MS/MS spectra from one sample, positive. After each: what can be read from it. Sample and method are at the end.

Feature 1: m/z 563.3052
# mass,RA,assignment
237.0066,23,
283.0981,21,
290.2056,22,
293.1474,1000,C13H22N2NaO4+
Assignment: Ion formula C26H44N4NaO8+; adduct and structure open. A better scan would help confirm this. Confidence 0.97. Energy setting: 20.

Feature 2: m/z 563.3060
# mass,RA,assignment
178.2263,24,
284.0939,28,
293.1478,1000,C13H22N2NaO4+
Assignment: Ion formula C26H44N4NaO8+; adduct and structure open. A better scan would help confirm this. Confidence 0.97. Energy setting: 20.

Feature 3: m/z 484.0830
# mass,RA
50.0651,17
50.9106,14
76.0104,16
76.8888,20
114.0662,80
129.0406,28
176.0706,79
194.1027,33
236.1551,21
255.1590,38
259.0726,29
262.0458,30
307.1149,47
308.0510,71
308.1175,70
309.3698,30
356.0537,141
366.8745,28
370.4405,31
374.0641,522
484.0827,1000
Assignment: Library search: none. Formula: undetermined. Losses from the precursor: C6H8O6 to 308.0510. Fragments with one fitting formula: 114.0662 C4H8N3O+. Energy setting: 20.

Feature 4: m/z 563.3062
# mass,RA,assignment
293.1473,1000,C13H22N2NaO4+
Assignment: Ion formula C26H44N4NaO8+; adduct and structure open. A better scan would help confirm this. Confidence 0.97. Energy setting: 20.

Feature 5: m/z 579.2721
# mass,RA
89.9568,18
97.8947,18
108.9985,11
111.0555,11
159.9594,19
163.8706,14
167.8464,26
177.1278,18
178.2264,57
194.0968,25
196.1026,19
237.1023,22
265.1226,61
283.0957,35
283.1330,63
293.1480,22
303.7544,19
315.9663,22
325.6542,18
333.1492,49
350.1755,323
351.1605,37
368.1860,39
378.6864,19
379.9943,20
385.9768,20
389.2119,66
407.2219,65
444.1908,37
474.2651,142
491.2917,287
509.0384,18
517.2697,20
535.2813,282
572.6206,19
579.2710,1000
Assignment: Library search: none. Formula: undetermined. Losses from the precursor: CO2 to 535.2813. Energy setting: 20.

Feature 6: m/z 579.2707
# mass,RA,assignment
129.8505,26,
138.1772,28,
200.9723,31,
213.2111,30,
229.7880,26,
243.9210,30,
265.1228,63,C18H17O2+
283.1327,68,C18H19O3+
295.7810,30,
312.6739,29,
333.1484,81,C22H21O3+
350.1751,450,C22H24NO3+
351.1581,31,
389.2099,73,
407.2231,48,C26H31O4+
429.4547,27,
430.6732,32,
443.1518,30,
455.1797,32,
464.8697,29,
474.2646,158,C30H36NO4+
491.2898,266,C30H39N2O4+ (loss of C2O4)
535.2805,214,C31H39N2O6+ (loss of CO2)
549.9874,36,
555.4172,32,
579.2697,1000,C32H39N2O8+ precursor
Assignment: Tentatively Benzoylecgonine, CN1C2CCC1C(C(=O)O)C(OC(=O)c1ccccc1)C2 (C16H19NO4, [2M+H]+). Another ion of the same compound would help confirm this. Confidence 0.53. Energy setting: 20.

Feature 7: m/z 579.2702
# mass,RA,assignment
130.8921,23,
139.1458,28,
231.7467,27,
249.0452,25,
265.1227,33,C18H17O2+
283.1335,52,C18H19O3+
289.9482,23,
294.2046,25,
304.2481,25,
333.1476,32,
350.1756,357,C22H24NO3+
351.1612,27,
355.1614,23,
366.2264,14,
368.1873,51,C22H26NO4+
389.2118,49,C26H29O3+
407.2217,59,C26H31O4+
428.9937,29,
438.9844,26,
444.1908,37,C23H28N2O7+•
464.2658,24,
473.2803,44,C30H37N2O3+
474.2642,130,C30H36NO4+
491.2909,216,C30H39N2O4+ (loss of C2O4)
506.4426,17,
526.7622,25,
534.3571,23,
535.2805,261,C31H39N2O6+ (loss of CO2)
561.2588,33,C32H37N2O7+ (loss of H2O)
579.2706,1000,C32H39N2O8+ precursor
Assignment: Tentatively Benzoylecgonine, CN1C2CCC1C(C(=O)O)C(OC(=O)c1ccccc1)C2 (C16H19NO4, [2M+H]+). Another ion of the same compound would help confirm this. Confidence 0.50. Energy setting: 20.

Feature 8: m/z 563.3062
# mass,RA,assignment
142.0124,25,
181.8471,24,
220.7614,33,
293.1478,1000,C13H22N2NaO4+
324.2505,25,
377.6913,26,
392.6759,25,
410.9593,25,
515.8151,27,
533.9602,25,
537.7087,25,
Assignment: Ion formula C26H44N4NaO8+; adduct and structure open. A better scan would help confirm this. Confidence 0.97. Energy setting: 20.

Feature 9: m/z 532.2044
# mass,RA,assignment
66.0955,24,
114.0660,28,
122.0272,1000,C3H8NO2S+
157.0532,26,
167.0328,22,
174.9540,22,
178.2174,26,
209.8672,23,
229.1948,41,C17H25+
237.8962,22,
251.1804,25,
253.1948,24,
277.1949,50,C21H25+
283.3010,22,
295.2056,241,C21H27O+
301.0720,24,
313.2164,186,C21H29O2+
342.3160,24,
367.9872,24,
385.4039,22,
393.1252,26,
393.1728,43,C21H29O5S+
411.1836,451,C21H31O6S+
434.2354,22,
509.8211,21,
510.5495,21,
511.8072,22,
515.1759,225,
532.2041,278,C24H38NO8S2+ precursor
Assignment: Ion formula probably C24H38NO8S2+. Likely class: Steroids and steroid derivatives. Confidence 0.62. Energy setting: 20.

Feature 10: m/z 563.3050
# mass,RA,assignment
293.1473,1000,C13H22N2NaO4+
Assignment: Ion formula C26H44N4NaO8+; adduct and structure open. A better scan would help confirm this. Confidence 0.97. Energy setting: 20.

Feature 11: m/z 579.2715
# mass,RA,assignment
51.9362,24,
51.9469,21,
60.9701,38,
118.8997,23,
190.9655,41,
283.1331,58,C18H19O3+
311.8276,44,
333.1497,54,C22H21O3+
336.1032,38,
350.1758,353,C22H24NO3+
351.1591,73,C22H23O4+
368.1878,50,C25H24N2O+•
389.2123,104,C26H29O3+
390.4160,40,
394.9204,39,
407.2227,50,C26H31O4+
455.3251,40,
471.4995,41,
474.2659,159,C30H36NO4+
491.2915,313,C30H39N2O4+ (loss of C2O4)
518.1369,45,
535.2823,285,C31H39N2O6+ (loss of CO2)
579.2710,1000,C32H39N2O8+ precursor
Assignment: Tentatively Benzoylecgonine, CN1C2CCC1C(C(=O)O)C(OC(=O)c1ccccc1)C2 or a related isomer (C16H19NO4, [2M+H]+). Another ion of the same compound would help confirm this. Confidence 0.51. Energy setting: 20.

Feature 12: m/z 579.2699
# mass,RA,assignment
67.0993,42,
72.0190,22,
87.0889,43,
162.0046,44,
171.1319,44,
178.2263,76,
209.9904,39,
223.2498,47,
241.2964,46,
255.8771,51,
265.1233,59,C18H17O2+
283.1333,70,C18H19O3+
291.1713,45,C16H23N2O3+
309.8752,37,
350.1754,383,C22H24NO3+
368.1868,65,C22H26NO4+
389.2103,57,
398.0403,44,
437.3293,44,
474.2646,137,C30H36NO4+
491.2918,222,C30H39N2O4+ (loss of C2O4)
535.2806,258,C31H39N2O6+ (loss of CO2)
538.5213,42,
579.2705,1000,C32H39N2O8+ precursor
Assignment: Ion formula probably C32H39N2O8+. Another ion of the same compound would help confirm this. Confidence 0.70. Energy setting: 20.

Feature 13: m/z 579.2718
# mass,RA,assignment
78.8937,29,
83.8697,20,
100.0174,31,
114.8754,21,
264.2162,43,
283.1332,66,C18H19O3+
287.8870,37,
333.1499,66,C22H21O3+
336.8056,34,
350.1762,306,C22H24NO3+
351.1595,47,C22H23O4+
358.1963,37,
368.1865,58,C22H26NO4+
389.2134,57,C29H27N+•
437.1708,46,C24H25N2O6+
459.8849,35,
474.2652,127,C30H36NO4+
491.0070,41,
491.2907,282,C30H39N2O4+ (loss of C2O4)
497.1824,34,
504.3914,36,
535.2810,309,C31H39N2O6+ (loss of CO2)
536.3027,35,
537.9365,32,
561.2632,36,
579.2714,1000,C32H39N2O8+ precursor
Assignment: Ion formula probably C32H39N2O8+. Another ion of the same compound would help confirm this. Confidence 0.58. Energy setting: 20.

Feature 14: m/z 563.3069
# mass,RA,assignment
178.2263,54,
284.0947,39,
293.1477,1000,C13H22N2NaO4+
Assignment: Ion formula C26H44N4NaO8+; adduct and structure open. A better scan would help confirm this. Confidence 0.97. Energy setting: 20.

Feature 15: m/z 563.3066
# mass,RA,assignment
293.1478,1000,C13H22N2NaO4+
Assignment: Ion formula C26H44N4NaO8+; adduct and structure open. A better scan would help confirm this. Confidence 0.97. Energy setting: 20.

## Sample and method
Organism listed for the study: Homo sapiens
Dataset: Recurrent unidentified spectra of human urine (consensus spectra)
